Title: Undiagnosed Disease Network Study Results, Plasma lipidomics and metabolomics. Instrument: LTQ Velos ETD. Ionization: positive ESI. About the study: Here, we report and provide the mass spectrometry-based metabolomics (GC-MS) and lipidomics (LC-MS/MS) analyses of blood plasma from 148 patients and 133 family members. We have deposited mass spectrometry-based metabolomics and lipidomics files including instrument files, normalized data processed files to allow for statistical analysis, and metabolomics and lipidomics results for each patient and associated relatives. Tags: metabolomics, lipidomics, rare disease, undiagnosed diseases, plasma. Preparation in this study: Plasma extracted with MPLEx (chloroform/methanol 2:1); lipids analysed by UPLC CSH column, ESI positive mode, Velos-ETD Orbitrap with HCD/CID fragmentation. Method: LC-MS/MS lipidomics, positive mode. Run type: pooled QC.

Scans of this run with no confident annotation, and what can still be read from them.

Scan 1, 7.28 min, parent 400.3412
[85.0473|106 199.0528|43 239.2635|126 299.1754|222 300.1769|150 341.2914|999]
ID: The ion is C23H46NO4+. This scan alone may not settle the call. Confidence 0.93.

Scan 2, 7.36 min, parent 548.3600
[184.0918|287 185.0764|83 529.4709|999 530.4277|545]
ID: The ion is C28H53NO7P+. What was isolated is the M+2 isotope of that ion.

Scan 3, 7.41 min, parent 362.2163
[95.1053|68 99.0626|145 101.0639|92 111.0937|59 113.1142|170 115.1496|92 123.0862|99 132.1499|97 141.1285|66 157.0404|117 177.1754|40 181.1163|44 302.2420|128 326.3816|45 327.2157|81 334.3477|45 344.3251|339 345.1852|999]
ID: The ion is C17H32NO7+. This scan alone may not settle the call.
